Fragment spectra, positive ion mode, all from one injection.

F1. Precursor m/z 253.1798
69.0702|10 (C5H9+ loss of C10H16O3)
71.0495|8 (C4H7O+ loss of C11H18O2)
73.0287|8 (C3H5O2+ loss of C12H20O)
79.0545|9 (C6H7+ loss of C9H18O3)
81.0701|15 (C6H9+ loss of C9H16O3)
87.0442|100 (C4H7O2+ loss of C11H18O)
89.0598|9
91.0546|9 (C7H7+ loss of C8H18O3)
93.0699|16 (C7H9+ loss of C8H16O3)
95.0492|24 (C6H7O+ loss of C9H18O2)
95.0855|15 (C7H11+ loss of C8H14O3)
97.0649|12 (C6H9O+ loss of C9H16O2)
105.0700|17 (C8H9+ loss of C7H16O3)
107.0493|14 (C7H7O+ loss of C8H18O2)
107.0856|9 (C8H11+ loss of C7H14O3)
109.0285|17 (C6H5O2+ loss of C9H20O)
109.1012|8 (C8H13+ loss of C7H12O3)
127.0390|12 (C6H7O3+ loss of C9H18)
131.0705|13 (C6H11O3+ loss of C9H14)
133.0651|11 (C9H9O+ loss of C6H16O2)
133.1012|9
145.1013|10
161.1330|14 (C12H17+ loss of C3H8O3)
179.1432|26 (C12H19O+ loss of C3H6O2)
185.1328|12 (C14H17+ loss of CH8O3)
203.1437|12 (C14H19O+ loss of CH6O2)
219.1233|10
221.1534|47 (C14H21O2+ loss of CH4O)
Result: C15H25O3+; most likely C15H24O3 as [M+H]+. No structure assigned. (p = 0.84). Retention 250 s.

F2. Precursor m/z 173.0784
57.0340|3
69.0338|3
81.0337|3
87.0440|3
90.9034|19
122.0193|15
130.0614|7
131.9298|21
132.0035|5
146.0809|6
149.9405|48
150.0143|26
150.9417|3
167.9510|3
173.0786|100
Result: Ion formula probably C6H14NaO4+. Much of the strong signal is not assigned to this ion. Retention 251 s.

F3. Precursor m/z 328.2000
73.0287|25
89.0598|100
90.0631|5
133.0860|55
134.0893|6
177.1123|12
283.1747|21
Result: Fragments with one fitting formula: 89.0598 C4H9O2+, 73.0287 C3H5O2+. Retention 255 s.

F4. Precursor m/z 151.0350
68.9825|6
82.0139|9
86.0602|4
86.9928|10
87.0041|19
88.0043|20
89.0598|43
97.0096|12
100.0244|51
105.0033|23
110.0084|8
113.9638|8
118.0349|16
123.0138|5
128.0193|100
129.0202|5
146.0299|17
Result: Probably not a sample metabolite as such: magnesium adduct ion, MgC5H7N2O2+. This scan alone may not settle the call. (p = 0.80). Retention 257 s.

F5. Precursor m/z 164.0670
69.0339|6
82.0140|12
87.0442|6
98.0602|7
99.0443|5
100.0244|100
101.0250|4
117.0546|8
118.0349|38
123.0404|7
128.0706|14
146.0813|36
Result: Fragments with one fitting formula: 128.0706 C6H10NO2+, 117.0546 C5H9O3+, 99.0443 C5H7O2+, 98.0602 C5H8NO+, 87.0442 C4H7O2+, 69.0339 C4H5O+. Retention 257 s.

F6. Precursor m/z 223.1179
73.0287|100 (C3H5O2+ loss of C6H14O4)
73.0651|5 (C4H9O+ loss of C5H10O5)
89.0598|63 (C4H9O2+ loss of C5H10O4)
99.0440|5 (C5H7O2+ loss of C4H12O4)
113.9637|8
117.0913|4 (C6H13O2+ loss of C3H6O4)
133.0860|20
141.9587|7
155.9748|12
156.9827|5
159.9695|7
167.0854|5
177.9563|7
195.1229|9 (C8H19O5+ loss of CO)
200.9724|11
Result: Tentatively 2-[2-[2-(2-hydroxyethoxy)ethoxy]ethoxy]ethyl formate, O=COCCOCCOCCOCCO (C9H18O6, [M+H]+). Class: Carboxylic acids and derivatives. (p = 0.50). Retention 261 s.
Ranked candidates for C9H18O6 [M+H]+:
- 2-[2-[2-(2-hydroxyethoxy)ethoxy]ethoxy]ethyl formate, O=COCCOCCOCCOCCO: 50%
- not listed: 50%

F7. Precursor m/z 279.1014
57.0705|5
67.0546|22 (C5H7+)
69.0703|4
81.0701|32 (C6H9+ loss of C12H6O3)
95.0856|33
109.1012|16
123.1167|9
137.1327|5
149.0237|20 (C8H5O3+ loss of C10H10)
167.0859|48 (C13H11+ loss of C5H4O3)
177.0700|4 (C14H9+ loss of C4H6O3)
178.0769|4
179.0862|11 (C14H11+ loss of C4H4O3)
195.0810|47 (C14H11O+ loss of C4H4O2)
223.0757|100 (C15H11O2+ loss of C3H4O)
233.0589|18 (C16H9O2+ loss of C2H6O)
251.0701|52 (C16H11O3+ loss of C2H4)
Result: C18H15O3+; most likely C18H14O3 as [M+H]+. No structure assigned. (p = 0.83). Retention 262 s.
Ranked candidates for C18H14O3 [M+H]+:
- 2-ethoxy-3-phenylnaphthalene-1,4-dione, CCOC1=C(c2ccccc2)C(=O)c2ccccc2C1=O: 35%
- 2-ethoxy-6-phenylnaphthalene-1,4-dione, CCOC1=CC(=O)c2cc(-c3ccccc3)ccc2C1=O: 5%
- not listed: 60%

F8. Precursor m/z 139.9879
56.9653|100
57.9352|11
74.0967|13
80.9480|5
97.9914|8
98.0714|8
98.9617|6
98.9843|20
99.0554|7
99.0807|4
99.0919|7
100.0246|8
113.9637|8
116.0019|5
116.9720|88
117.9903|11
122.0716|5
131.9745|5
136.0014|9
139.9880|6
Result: Likely inorganic or metal-containing ion. (p = 0.80). Retention 263 s.

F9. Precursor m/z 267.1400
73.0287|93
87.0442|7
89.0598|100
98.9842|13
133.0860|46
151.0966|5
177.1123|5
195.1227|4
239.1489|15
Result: Fragments with one fitting formula: 89.0598 C4H9O2+, 87.0442 C4H7O2+, 73.0287 C3H5O2+. Retention 263 s.

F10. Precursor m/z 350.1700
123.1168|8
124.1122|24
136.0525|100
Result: Fragments with one fitting formula: 124.1122 C8H14N+, 123.1168 C9H15+. Tentative formulas, best first: C13H30NNaO6P+ 0.26; C17H24N3O5+ 0.10. Retention 265 s.

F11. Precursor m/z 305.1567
57.0705|1 (C4H9+)
58.0656|3
80.9480|2
81.0699|1 (C6H9+)
91.0023|1 (C2H3O4+)
91.0542|12 (C7H7+)
92.0574|1
93.0702|1 (C7H9+)
101.0710|1
113.0600|1 (C6H9O2+ loss of C6H17NaO5)
153.9027|1
212.2371|5
213.2419|1
273.1848|1
305.1566|100 (precursor)
Result: Likely Hexaethylene glycol, OCCOCCOCCOCCOCCOCCO (C12H26O7, [M+Na]+). Class: Organooxygen compounds. Another ion of the same compound would help confirm this. (p = 0.83). Retention 267 s.

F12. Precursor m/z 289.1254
67.0545|3 (C5H7+)
69.0702|3 (C5H9+)
80.9480|4
81.0701|4 (C6H9+)
91.0543|11 (C7H7+ loss of C4H15NaO7)
93.0699|3 (C7H9+ loss of C4H13NaO7)
95.0857|4 (C7H11+ loss of C4H11NaO7)
105.0699|8 (C8H9+ loss of C3H13NaO7)
109.1012|3 (C8H13+ loss of C3H9NaO7)
117.0699|4 (C9H9+ loss of C2H13NaO7)
119.0855|7 (C9H11+ loss of C2H11NaO7)
131.0856|4 (C10H11+ loss of CH11NaO7)
133.1014|7
141.0699|4 (C11H9+ loss of H13NaO7)
145.1019|4 (C11H13+ loss of H9NaO7)
147.1170|4 (C11H15+ loss of H7NaO7)
159.1169|3
161.1327|3
169.1009|4
171.1168|4
173.1324|9
183.1169|4
197.1321|3
201.1276|3
215.1791|3
239.1797|6
257.1898|7
289.1254|100 (precursor)
Result: Ion formula probably C11H22NaO7+. Another ion of the same compound would help confirm this. (p = 0.60). Retention 275 s.

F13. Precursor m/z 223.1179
73.0287|100 (C3H5O2+ loss of C6H14O4)
89.0598|62 (C4H9O2+ loss of C5H10O4)
107.0702|5 (C4H11O3+ loss of C5H8O3)
113.9638|11
117.0911|5 (C6H13O2+ loss of C3H6O4)
133.0860|21
137.9638|4
141.9586|10
151.0961|4 (C6H15O4+ loss of C3H4O2)
155.9748|20
156.9828|7
159.9691|10
177.9563|12
195.1225|11 (C8H19O5+ loss of CO)
200.9725|16
Result: Tentatively 2-[2-[2-(2-hydroxyethoxy)ethoxy]ethoxy]ethyl formate, O=COCCOCCOCCOCCO (C9H18O6, [M+H]+). Class: Carboxylic acids and derivatives. (p = 0.51). Retention 283 s.
Ranked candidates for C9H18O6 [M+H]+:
- 2-[2-[2-(2-hydroxyethoxy)ethoxy]ethoxy]ethyl formate, O=COCCOCCOCCOCCO: 51%
- not listed: 49%

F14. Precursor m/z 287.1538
180.0808|100 (C13H10N+ loss of C7H9N)
181.0886|65 (C13H11N+•)
182.0919|4
195.0914|4 (C13H11N2+ loss of C7H8)
213.1636|6
287.1536|15 (precursor)
Result: C20H19N2+; most likely C20H18N2 as [M+H]+. No structure assigned. (p = 0.72). Retention 283 s.

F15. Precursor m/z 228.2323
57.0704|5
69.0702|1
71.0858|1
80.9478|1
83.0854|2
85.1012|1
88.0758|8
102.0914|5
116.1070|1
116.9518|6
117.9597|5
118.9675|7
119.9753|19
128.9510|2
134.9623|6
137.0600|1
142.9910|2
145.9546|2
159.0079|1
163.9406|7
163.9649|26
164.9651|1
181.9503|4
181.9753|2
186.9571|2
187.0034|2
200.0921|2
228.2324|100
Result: Ion formula C14H30NO+; adduct and structure open. Retention 284 s.

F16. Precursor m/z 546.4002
57.0704|12 (C4H9+)
71.0859|31 (C5H11+)
85.1014|17 (C6H13+)
87.0441|11 (C4H7O2+)
89.0598|100
121.0648|25 (C8H9O+)
131.0703|5 (C6H11O3+)
133.0860|62
147.0808|6 (C10H11O+)
165.0913|17 (C10H13O2+)
177.1123|16
209.1182|9 (C12H17O3+)
247.2056|15 (C17H27O+)
291.2313|19 (C19H31O2+)
403.2341|9 (C20H35O8+ loss of C9H21N)
447.3488|5 (C28H47O4+ loss of CH9NO4)
529.3726|8 (C29H53O8+ loss of NH3)
Result: [M+NH4]+ of C29H52O8; a weak lead is CCCCCCCCCc1ccc(OCCOCCOCCOCCOCCOCCOCCO)cc1 or something close to it. Class: Benzene and substituted derivatives. (p = 0.52). Retention 286 s.
Ranked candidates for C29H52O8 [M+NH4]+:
- CCCCCCCCCc1ccc(OCCOCCOCCOCCOCCOCCOCCO)cc1: 22%
- CCCCCCC(C)(C)c1ccc(OCCOCCOCCOCCOCCOCCOCCO)cc1: 18%
- not listed: 60%

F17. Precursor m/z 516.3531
57.0704|13 (C4H9+)
71.0859|29 (C5H11+)
85.1013|18 (C6H13+)
87.0441|59 (C4H7O2+)
89.0598|22
103.0390|100 (C4H7O3+)
121.0649|25 (C8H9O+)
131.0703|34 (C6H11O3+)
133.0859|16
135.0804|13 (C9H11O+)
147.0656|10 (C6H11O4+)
147.0807|7 (C10H11O+)
149.0967|7 (C10H13O+)
165.0912|20 (C10H13O2+)
175.0965|6 (C8H15O4+)
179.1069|13 (C11H15O2+)
209.1177|6 (C12H17O3+)
221.1178|8 (C13H17O3+)
241.1434|28 (C13H21O4+)
247.2063|8 (C17H27O+)
291.2311|12 (C19H31O2+)
373.1869|19 (C18H29O8+ loss of C9H21N)
Result: [M+NH4]+ of C27H46O8; a weak lead is CCCCCCCCCc1ccc(OCCOCCOCCOCCOCCOCC(=O)O)cc1 or something close to it. (p = 0.52). Retention 286 s.
Ranked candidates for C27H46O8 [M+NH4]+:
- CCCCCCCCCc1ccc(OCCOCCOCCOCCOCCOCC(=O)O)cc1: 42%
- CCC(C)CCC(CC)c1ccc(OCCOCCOCCOCCOCCOCC(=O)O)cc1: 8%
- not listed: 50%

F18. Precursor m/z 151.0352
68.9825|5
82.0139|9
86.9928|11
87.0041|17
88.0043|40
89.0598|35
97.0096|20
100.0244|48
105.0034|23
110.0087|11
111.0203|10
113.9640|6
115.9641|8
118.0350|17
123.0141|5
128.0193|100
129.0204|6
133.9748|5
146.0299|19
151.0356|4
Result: Probably not a sample metabolite as such: magnesium adduct ion, MgC5H7N2O2+. This scan alone may not settle the call. (p = 0.80). Retention 290 s.

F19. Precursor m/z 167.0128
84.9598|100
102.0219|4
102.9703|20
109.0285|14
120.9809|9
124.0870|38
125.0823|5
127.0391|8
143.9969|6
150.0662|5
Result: Likely inorganic or metal-containing ion. (p = 0.80). Retention 291 s.

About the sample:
Source given for the study: environmental samples
Acquired on: Q Exactive
Preparation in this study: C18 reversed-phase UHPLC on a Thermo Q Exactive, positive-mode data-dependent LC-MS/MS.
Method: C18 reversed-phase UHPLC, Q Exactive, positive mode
Project: EMP 500 Metabolomics
Repository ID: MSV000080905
